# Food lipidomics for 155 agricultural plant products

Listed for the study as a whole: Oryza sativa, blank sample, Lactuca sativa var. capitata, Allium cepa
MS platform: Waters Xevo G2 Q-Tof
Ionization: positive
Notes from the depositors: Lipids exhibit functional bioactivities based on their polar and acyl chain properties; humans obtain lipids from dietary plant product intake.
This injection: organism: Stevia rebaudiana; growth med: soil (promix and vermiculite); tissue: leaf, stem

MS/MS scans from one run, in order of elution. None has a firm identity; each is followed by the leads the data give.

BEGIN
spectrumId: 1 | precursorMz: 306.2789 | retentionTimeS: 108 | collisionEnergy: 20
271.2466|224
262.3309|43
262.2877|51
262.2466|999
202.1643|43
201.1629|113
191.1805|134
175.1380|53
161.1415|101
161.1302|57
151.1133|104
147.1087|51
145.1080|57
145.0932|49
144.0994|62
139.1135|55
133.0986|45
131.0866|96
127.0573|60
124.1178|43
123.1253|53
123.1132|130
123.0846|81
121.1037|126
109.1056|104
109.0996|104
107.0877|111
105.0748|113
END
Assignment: The ion is C20H36NO+. Another ion of the same compound would help confirm this. Much of the strong signal is not assigned to this ion.

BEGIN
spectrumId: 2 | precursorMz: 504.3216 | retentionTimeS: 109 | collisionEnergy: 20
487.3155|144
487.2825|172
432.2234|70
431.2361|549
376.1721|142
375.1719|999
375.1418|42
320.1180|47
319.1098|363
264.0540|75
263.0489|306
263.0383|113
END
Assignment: Tentatively CC(C)(C)c1cc2c(c(C(C)(C)C)c1)OP(=O)(O)Oc1c(cc(C(C)(C)C)cc1C(C)(C)C)C2 (C29H43O4P, [M+NH4]+). (p = 0.59).
Chance of each structure for C29H43O4P [M+NH4]+: CC(C)(C)c1cc2c(c(C(C)(C)C)c1)OP(=O)(O)Oc1c(cc(C(C)(C)C)cc1C(C)(C)C)C2 59%; other 41%
Assigned peaks: 319.1098 C17H20O4P+; 375.1719 C21H28O4P+; 431.2361 C25H36O4P+ loss of C4H11N

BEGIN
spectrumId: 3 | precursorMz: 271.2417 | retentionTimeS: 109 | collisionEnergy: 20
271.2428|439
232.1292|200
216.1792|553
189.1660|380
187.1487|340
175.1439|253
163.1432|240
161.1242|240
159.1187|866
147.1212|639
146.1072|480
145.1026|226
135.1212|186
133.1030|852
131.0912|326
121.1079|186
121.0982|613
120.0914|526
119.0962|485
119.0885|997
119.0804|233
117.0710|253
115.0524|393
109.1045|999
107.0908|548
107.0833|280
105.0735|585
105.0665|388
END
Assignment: Tentative composition C20H31+. Much of the strong signal is not assigned to this ion.

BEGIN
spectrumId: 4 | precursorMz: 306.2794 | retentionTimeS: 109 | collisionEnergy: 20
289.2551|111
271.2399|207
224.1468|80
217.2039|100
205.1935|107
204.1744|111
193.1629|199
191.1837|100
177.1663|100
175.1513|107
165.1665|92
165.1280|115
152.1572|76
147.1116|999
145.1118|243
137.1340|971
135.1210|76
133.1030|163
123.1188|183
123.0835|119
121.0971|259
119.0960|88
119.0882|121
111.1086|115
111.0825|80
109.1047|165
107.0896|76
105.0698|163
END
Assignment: Tentative composition C20H36NO+. Much of the strong signal is not assigned to this ion.

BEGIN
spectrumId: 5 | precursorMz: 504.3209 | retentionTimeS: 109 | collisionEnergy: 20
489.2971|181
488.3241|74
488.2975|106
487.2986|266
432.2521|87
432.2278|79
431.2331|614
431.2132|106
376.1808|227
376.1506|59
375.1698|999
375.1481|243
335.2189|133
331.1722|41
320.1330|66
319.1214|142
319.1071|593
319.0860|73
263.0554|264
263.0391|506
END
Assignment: C29H47NO4P+; most likely C29H43O4P as [M+NH4]+. No structure assigned. Another ion of the same compound would help confirm this. (p = 0.70).
Assigned peaks: 319.1071 C17H20O4P+; 375.1698 C21H28O4P+; 431.2331 C25H36O4P+ loss of C4H11N; 432.2278 C24H35NO4P+ loss of C5H12; 487.2986 C29H44O4P+ loss of NH3; 488.2975 C28H43NO4P+ loss of CH4

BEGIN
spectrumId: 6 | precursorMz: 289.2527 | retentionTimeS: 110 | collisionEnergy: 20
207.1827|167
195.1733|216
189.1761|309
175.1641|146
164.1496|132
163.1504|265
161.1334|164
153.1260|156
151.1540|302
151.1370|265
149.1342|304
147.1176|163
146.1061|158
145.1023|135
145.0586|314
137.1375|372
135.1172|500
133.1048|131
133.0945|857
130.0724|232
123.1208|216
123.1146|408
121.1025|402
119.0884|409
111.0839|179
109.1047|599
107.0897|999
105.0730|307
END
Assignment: Tentative composition C20H33O+. Much of the strong signal is not assigned to this ion.

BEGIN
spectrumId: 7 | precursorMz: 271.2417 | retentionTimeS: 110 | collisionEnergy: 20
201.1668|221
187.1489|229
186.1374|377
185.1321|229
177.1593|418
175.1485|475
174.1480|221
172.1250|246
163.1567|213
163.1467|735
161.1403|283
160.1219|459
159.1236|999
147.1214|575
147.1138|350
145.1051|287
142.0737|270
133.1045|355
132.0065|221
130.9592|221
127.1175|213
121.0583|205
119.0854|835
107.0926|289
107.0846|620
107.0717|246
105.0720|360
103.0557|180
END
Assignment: Tentative composition C20H31+. Much of the strong signal is not assigned to this ion.

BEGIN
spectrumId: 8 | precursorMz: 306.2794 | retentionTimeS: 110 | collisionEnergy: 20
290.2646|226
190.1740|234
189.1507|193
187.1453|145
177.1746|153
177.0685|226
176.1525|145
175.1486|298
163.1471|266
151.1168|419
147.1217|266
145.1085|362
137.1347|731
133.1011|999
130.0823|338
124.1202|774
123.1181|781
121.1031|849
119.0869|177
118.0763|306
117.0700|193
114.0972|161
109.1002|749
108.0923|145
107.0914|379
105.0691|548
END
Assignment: The ion is C20H36NO+. Much of the strong signal is not assigned to this ion.

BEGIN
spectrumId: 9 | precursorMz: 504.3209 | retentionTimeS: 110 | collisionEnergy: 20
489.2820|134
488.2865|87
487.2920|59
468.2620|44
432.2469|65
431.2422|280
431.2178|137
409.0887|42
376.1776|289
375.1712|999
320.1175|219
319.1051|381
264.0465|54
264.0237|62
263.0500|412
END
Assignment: Tentative composition C29H47NO4P+.

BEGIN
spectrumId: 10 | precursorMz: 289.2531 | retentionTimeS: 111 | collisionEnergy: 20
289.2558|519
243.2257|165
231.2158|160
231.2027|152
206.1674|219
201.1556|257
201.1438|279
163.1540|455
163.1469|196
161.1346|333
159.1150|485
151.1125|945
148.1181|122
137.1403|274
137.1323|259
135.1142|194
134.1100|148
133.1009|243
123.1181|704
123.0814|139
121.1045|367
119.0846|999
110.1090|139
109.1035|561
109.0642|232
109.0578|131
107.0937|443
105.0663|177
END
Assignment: The ion is C20H33O+. Much of the strong signal is not assigned to this ion.

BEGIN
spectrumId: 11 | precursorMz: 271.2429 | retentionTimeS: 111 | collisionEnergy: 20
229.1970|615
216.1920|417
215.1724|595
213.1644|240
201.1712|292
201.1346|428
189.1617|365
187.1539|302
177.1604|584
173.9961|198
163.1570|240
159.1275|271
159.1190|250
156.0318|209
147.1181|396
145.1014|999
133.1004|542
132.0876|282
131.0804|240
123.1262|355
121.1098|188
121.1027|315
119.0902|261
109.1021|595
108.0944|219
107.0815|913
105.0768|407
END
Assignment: Tentative composition C20H31+. This scan alone may not settle the call. Much of the strong signal is not assigned to this ion.

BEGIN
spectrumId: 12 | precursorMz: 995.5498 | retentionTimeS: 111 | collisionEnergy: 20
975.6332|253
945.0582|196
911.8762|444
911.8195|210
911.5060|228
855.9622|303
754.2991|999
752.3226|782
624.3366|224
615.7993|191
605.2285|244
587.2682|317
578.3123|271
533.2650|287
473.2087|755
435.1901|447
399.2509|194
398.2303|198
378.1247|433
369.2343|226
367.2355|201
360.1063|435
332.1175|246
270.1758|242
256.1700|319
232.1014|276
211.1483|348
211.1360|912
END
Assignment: Reads as multiply charged ion. Another ion of the same compound would help confirm this. (p = 0.90) The spectrum may be mixed.

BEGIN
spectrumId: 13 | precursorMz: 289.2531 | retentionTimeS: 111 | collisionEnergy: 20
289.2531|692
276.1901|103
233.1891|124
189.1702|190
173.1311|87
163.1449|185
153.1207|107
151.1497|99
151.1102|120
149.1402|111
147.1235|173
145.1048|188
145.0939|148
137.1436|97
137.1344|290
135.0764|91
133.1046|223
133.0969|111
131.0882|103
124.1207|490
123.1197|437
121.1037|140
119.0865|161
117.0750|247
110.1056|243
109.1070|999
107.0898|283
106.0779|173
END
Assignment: The ion is C20H33O+. This scan alone may not settle the call. Much of the strong signal is not assigned to this ion.

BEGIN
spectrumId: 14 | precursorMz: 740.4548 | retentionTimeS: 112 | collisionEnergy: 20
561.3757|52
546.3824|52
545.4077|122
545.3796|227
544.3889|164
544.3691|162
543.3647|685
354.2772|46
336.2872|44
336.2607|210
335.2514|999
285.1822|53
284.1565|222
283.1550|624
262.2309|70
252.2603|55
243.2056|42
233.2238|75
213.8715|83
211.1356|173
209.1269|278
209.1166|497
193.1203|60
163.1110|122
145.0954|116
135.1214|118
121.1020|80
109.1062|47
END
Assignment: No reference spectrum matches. No formula scored well. Small ions: 145.0954 C6H13N2O2+.

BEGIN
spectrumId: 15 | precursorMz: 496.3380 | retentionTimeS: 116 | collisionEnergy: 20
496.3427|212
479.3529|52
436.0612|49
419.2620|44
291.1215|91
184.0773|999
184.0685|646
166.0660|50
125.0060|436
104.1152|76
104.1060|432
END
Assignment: The ion is C24H51NO7P+. This scan alone may not settle the call. (p = 0.97).
Assigned peaks: 104.1060 C5H14NO+; 166.0660 C12H8N+; 184.0773 C12H10NO+; 496.3427 C24H51NO7P+ precursor

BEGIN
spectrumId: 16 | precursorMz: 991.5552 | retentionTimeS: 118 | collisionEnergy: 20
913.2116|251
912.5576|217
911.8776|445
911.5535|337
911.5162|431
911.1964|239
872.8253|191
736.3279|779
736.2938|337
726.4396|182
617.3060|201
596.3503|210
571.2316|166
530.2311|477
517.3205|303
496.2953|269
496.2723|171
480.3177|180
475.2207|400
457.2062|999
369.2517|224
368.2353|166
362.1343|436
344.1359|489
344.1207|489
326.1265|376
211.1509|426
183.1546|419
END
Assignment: Reads as multiply charged ion. Another ion of the same compound would help confirm this. (p = 0.90) The spectrum may be mixed.

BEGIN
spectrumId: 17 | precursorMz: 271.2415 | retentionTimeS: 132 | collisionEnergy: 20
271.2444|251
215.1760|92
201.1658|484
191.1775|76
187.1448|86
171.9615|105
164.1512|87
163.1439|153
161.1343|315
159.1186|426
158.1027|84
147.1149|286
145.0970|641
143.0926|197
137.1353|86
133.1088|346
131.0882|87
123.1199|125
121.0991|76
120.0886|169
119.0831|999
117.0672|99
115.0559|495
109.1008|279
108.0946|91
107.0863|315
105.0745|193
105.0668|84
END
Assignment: Tentative composition C20H31+. Much of the strong signal is not assigned to this ion.

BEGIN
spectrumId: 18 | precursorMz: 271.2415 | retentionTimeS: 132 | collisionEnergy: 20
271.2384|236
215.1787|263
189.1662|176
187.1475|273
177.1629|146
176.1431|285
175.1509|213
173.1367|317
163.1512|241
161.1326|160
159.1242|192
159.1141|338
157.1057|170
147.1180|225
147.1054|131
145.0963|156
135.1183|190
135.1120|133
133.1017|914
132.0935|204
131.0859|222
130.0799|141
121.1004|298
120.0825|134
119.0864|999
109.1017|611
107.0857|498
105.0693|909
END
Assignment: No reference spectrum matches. Tentative formulas, best first: C20H31+, score 0.76. Under C20H31+: fragments: 215.1787 C16H23+, 187.1475 C14H19+, 177.1629 C13H21+, 161.1326 C12H17+, 147.1180 C11H15+, 135.1183 C10H15+, 133.1017 C10H13+, 131.0859 C10H11+, 119.0864 C9H11+, 109.1017 C8H13+, 107.0857 C8H11+, 105.0693 C8H9+. Neutral losses: C4H8 to 215.1787.

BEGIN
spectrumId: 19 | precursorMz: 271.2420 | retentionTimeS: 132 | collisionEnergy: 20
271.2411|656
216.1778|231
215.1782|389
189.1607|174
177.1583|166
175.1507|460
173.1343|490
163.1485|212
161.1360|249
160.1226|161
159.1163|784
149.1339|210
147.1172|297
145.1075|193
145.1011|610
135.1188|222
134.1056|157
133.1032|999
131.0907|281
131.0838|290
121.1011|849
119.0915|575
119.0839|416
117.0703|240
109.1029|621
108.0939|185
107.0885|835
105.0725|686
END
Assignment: Tentative composition C20H31+.
